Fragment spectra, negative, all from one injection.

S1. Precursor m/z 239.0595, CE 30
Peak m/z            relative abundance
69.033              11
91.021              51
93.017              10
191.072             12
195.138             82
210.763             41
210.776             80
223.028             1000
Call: Formula candidates: C8H15O6S- 0.52; C11H12ClN2O2- 0.19. The first would be C8H16O6S as [M-H]-. Elutes at 685 s.

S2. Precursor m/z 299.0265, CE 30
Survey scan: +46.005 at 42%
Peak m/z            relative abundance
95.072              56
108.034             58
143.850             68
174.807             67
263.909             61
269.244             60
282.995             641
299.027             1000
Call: Formula candidates: C9H7N4O8- 0.09. Elutes at 688 s.

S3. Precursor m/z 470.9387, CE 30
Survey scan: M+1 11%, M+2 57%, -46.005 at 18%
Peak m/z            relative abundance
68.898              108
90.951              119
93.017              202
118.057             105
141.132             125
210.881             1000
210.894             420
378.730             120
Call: Likely inorganic or metal-containing ion. (p = 0.65). Elutes at 689 s.

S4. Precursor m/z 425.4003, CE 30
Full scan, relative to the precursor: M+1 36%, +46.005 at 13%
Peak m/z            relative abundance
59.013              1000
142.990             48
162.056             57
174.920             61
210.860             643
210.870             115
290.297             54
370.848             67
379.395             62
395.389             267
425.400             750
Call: The ion is C27H53O3-. Elutes at 690 s.

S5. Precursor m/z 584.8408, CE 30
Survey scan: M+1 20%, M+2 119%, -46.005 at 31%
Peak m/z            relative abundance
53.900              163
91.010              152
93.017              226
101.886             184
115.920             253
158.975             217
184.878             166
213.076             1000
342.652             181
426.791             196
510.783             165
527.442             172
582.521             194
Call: Likely inorganic or metal-containing ion. (p = 0.65). Elutes at 691 s.

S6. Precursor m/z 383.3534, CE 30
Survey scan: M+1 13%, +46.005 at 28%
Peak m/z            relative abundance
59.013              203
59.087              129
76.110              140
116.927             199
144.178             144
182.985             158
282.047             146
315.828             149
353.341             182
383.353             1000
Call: Ion formula probably C24H47O3-. Elutes at 692 s.

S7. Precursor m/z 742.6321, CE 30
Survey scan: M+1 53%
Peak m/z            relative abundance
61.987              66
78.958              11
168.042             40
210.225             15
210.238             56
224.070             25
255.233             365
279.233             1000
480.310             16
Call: Formula candidates: C42H84N3O7- 0.45. Elutes at 693 s.

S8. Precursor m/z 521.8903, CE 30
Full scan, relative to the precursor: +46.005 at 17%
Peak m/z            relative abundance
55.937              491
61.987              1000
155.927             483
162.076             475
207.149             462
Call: Likely inorganic or metal-containing ion. (p = 0.65). Elutes at 694 s.

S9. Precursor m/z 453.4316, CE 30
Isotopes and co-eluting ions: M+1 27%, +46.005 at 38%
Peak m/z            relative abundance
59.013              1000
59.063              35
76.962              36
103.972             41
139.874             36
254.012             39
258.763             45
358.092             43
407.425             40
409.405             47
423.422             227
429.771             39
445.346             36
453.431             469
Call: The ion is C29H57O3-. Elutes at 695 s.

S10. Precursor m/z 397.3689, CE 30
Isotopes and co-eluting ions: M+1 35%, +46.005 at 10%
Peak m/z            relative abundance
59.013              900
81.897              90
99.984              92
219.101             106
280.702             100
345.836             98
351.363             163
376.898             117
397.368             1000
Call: Ion formula probably C25H49O3-. Elutes at 697 s.

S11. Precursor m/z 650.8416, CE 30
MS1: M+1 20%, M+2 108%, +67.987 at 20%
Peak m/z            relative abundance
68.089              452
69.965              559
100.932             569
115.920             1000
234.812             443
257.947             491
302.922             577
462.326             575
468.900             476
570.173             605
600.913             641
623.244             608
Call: Likely inorganic or metal-containing ion. (p = 0.65). Elutes at 699 s.

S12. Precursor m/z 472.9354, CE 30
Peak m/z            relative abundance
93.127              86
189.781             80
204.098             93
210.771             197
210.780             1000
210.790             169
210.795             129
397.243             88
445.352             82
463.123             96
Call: Likely inorganic or metal-containing ion. (p = 0.65) The spectrum may be mixed. Elutes at 699 s.

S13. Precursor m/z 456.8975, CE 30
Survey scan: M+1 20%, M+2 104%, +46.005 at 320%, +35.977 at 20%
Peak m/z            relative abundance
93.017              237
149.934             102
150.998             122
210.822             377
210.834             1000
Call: Likely inorganic or metal-containing ion. (p = 0.65). Elutes at 703 s.

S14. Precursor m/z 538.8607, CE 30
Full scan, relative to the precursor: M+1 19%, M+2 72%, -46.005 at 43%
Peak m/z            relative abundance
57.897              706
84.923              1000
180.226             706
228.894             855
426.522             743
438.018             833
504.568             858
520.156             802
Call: Likely inorganic or metal-containing ion. (p = 0.65). Elutes at 703 s.

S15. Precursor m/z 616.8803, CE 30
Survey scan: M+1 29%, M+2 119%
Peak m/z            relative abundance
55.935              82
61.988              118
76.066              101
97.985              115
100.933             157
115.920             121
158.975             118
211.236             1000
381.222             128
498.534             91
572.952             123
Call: Likely inorganic or metal-containing ion. (p = 0.65). Elutes at 704 s.

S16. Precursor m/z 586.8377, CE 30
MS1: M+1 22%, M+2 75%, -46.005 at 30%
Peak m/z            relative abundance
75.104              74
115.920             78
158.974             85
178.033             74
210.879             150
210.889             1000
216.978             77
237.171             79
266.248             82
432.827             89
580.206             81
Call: Likely inorganic or metal-containing ion. (p = 0.65). Elutes at 705 s.

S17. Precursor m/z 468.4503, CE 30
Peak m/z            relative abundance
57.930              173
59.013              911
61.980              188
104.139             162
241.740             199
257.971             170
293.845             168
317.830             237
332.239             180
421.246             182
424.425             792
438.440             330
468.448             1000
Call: The ion is C30H59O3-. The selected precursor is its M+1 isotope peak. The spectrum may be mixed. Elutes at 705 s.

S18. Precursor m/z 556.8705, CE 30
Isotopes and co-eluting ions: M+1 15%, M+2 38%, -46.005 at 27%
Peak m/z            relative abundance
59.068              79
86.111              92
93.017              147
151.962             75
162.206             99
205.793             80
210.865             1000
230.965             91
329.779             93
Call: Likely inorganic or metal-containing ion. (p = 0.65). Elutes at 706 s.

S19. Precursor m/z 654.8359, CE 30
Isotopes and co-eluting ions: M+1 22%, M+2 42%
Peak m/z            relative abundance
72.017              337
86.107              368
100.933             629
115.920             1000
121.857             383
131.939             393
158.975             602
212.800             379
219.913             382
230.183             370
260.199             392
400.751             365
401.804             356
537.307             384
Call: Likely inorganic or metal-containing ion. (p = 0.65). Elutes at 707 s.

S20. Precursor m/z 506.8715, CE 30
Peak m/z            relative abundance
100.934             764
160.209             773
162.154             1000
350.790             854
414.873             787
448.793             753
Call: Likely inorganic or metal-containing ion. (p = 0.65) The spectrum may be mixed. Elutes at 708 s.

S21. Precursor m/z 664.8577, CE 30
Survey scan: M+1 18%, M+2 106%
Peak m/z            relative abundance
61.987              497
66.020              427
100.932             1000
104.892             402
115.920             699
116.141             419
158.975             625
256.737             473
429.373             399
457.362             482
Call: Likely inorganic or metal-containing ion. (p = 0.65). Elutes at 709 s.

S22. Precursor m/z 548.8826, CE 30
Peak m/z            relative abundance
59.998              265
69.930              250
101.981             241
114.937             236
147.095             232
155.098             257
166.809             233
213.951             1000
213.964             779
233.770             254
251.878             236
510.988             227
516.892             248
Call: Likely inorganic or metal-containing ion. (p = 0.65). Elutes at 709 s.

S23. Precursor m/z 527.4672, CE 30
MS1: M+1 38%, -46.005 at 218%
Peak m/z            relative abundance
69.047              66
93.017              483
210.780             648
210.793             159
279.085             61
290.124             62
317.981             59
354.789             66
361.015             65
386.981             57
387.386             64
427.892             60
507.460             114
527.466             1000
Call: Ion formula probably C32H63O5-. This ion alone may not settle the call. Much of the strong signal is not assigned to this ion. Elutes at 710 s.

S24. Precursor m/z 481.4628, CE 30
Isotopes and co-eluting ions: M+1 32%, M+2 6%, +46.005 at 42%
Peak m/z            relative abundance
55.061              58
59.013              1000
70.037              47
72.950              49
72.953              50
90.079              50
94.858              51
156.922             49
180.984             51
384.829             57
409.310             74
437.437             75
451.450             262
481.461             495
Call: The ion is C31H61O3-. Elutes at 711 s.

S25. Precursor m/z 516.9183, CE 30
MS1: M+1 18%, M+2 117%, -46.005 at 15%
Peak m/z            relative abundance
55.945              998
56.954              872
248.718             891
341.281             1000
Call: Likely inorganic or metal-containing ion. (p = 0.65). Elutes at 712 s.

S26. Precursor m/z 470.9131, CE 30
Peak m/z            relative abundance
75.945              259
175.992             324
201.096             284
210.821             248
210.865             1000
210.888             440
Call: Likely inorganic or metal-containing ion. (p = 0.65) The spectrum may be mixed. Elutes at 717 s.

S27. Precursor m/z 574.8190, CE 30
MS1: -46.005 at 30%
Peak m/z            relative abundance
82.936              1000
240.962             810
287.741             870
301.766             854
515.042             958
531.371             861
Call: Likely inorganic or metal-containing ion. (p = 0.65). Elutes at 719 s.

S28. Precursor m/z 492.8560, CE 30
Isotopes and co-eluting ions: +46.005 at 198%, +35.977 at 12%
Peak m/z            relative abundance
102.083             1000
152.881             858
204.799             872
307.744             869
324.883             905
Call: Likely inorganic or metal-containing ion. (p = 0.65). Elutes at 719 s.

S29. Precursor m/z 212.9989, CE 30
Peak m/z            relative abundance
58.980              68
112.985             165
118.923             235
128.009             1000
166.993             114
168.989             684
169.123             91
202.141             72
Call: Not annotated. The spectrum may be mixed. Elutes at 720 s.

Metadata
Acquired on: Thermo Q Exactive HF-X Orbitrap
Run type: pooled QC
Method: reversed phase C30, polarity switching
Sample: chromatography: Reversed phase; Thermo Accucore C30 (150 x 2.1 mm, 2.6 µm); material: Blood (plasma); sec fraction: QC Pool; sample source: Plasma VLDL Fraction
Title: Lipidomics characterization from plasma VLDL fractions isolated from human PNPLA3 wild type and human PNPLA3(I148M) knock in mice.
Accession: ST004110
